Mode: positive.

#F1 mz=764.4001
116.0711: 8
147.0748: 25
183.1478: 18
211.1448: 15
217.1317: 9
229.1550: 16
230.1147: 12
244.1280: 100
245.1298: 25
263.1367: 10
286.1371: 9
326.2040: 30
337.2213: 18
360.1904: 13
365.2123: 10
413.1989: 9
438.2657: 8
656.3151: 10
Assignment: Fragments with one fitting formula: 147.0748 C5H11N2O3+, 116.0711 C5H10NO2+. RT 4.1 min.

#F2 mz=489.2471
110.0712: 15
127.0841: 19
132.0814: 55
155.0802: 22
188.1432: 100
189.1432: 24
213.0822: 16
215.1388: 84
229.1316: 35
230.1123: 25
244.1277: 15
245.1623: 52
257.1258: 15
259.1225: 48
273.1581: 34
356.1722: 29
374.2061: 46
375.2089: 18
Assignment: Fragments with one fitting formula: 132.0814 C9H10N+. RT 4.2 min.

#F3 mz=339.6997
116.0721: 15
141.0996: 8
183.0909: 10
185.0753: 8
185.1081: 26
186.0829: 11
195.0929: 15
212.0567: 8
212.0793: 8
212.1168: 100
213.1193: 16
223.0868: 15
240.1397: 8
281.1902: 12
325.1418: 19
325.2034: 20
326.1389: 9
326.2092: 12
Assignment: Fragments with one fitting formula: 116.0721 C5H10NO2+. RT 4.3 min.

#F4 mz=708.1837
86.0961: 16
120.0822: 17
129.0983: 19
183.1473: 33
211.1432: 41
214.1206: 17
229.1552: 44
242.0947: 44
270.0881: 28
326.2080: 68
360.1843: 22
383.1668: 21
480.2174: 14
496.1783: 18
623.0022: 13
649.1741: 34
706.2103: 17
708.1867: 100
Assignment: Fragments with one fitting formula: 86.0961 C5H12N+. Often a marker: 86.0961 (leucine or isoleucine immonium); isomers are possible. RT 4.6 min.

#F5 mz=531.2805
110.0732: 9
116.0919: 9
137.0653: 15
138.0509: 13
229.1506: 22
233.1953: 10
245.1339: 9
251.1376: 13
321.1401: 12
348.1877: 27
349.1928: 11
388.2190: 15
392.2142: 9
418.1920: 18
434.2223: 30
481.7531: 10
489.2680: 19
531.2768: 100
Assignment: Likely formula C25H40N4O7 ([M+Na]+, ion C25H40N4NaO7+). A better scan would help confirm this. Confidence 0.90. RT 4.6 min.
Peak formulas, by exact mass: 229.1506 C9H22N2NaO3+; 233.1953 C10H25N4O2+; 348.1877 C16H27N3NaO4+; 418.1920 C19H29N3NaO6+; 489.2680 C23H38N4NaO6+; 531.2768 C25H40N4NaO7+ precursor

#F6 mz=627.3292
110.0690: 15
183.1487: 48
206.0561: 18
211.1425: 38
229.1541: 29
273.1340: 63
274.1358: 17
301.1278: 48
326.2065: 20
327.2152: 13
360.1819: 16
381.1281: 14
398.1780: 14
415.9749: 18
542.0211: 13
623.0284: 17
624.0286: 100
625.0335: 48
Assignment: Likely formula C31H43N7O7 ([M+H]+, ion C31H44N7O7+). The selected precursor is its M+1 isotope peak. Confidence 0.73. RT 4.7 min.

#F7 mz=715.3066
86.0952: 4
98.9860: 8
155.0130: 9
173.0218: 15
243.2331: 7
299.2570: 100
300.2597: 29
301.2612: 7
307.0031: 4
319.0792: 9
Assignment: No confident match or formula. RT 5.7 min.

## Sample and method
Source given for the study: environmental samples
Acquired on: maXis
Preparation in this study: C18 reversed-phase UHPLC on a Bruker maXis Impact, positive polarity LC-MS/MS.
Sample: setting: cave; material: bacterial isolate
Project: Cave Bacteria Metabolic Profiling
Keywords: Cave Bacteria
MassIVE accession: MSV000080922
